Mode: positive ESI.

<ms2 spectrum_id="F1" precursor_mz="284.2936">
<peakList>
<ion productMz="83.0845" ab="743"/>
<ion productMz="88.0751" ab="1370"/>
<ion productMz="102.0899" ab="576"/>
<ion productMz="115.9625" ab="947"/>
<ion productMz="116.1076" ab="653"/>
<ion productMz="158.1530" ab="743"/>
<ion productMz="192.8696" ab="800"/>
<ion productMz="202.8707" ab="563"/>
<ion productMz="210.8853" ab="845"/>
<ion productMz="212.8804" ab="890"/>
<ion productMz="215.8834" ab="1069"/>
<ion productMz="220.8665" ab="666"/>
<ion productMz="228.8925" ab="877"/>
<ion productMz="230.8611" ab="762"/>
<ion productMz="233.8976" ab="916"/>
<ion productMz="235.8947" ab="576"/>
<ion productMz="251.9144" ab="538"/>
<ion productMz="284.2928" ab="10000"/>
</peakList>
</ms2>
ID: C18H38NO+; most likely C18H37NO as [M+H]+. No structure assigned. Retention 510 s.

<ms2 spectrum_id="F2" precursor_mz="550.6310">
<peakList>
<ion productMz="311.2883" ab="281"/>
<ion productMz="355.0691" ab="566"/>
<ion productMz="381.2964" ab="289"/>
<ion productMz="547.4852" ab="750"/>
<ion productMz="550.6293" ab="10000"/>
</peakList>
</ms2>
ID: Likely siloxane background ion. Estimated probability 0.95. Retention 517 s.

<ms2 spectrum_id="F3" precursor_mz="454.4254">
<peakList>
<ion productMz="85.1002" ab="511" label="C6H13+"/>
<ion productMz="93.0677" ab="428"/>
<ion productMz="121.1006" ab="1373" label="C9H13+"/>
<ion productMz="138.1272" ab="5757" label="C9H16N+"/>
<ion productMz="139.1302" ab="692"/>
<ion productMz="166.1217" ab="6602" label="C10H16NO+"/>
<ion productMz="167.1273" ab="661"/>
<ion productMz="184.1327" ab="3889" label="C10H18NO2+"/>
<ion productMz="185.1348" ab="615"/>
<ion productMz="268.2983" ab="1636" label="C18H38N+"/>
<ion productMz="269.3032" ab="464"/>
<ion productMz="270.3158" ab="10000" label="C18H40N+"/>
<ion productMz="271.3181" ab="1945"/>
<ion productMz="408.4210" ab="2488"/>
<ion productMz="409.4224" ab="1334"/>
<ion productMz="436.4153" ab="2283" label="C28H54NO2+"/>
<ion productMz="437.4151" ab="536"/>
</peakList>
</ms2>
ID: [M+H]+ of C28H55NO3; a weak lead is 10-(octadecylamino)-10-oxodecanoic acid, CCCCCCCCCCCCCCCCCCNC(=O)CCCCCCCCC(=O)O or something close to it. Class: Fatty Acyls. Estimated probability 0.69. Retention 551 s.
Structure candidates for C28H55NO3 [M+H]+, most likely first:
  10-(octadecylamino)-10-oxodecanoic acid, CCCCCCCCCCCCCCCCCCNC(=O)CCCCCCCCC(=O)O: 0.69
  not listed: 0.31

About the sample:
Organism or sample type: Acinonyx jubatus
Mass spectrometer: maXis
Study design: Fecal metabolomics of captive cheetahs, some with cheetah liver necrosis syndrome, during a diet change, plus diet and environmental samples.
Health: healthy
Treatment: pre-transition diet
Material: feces
Title: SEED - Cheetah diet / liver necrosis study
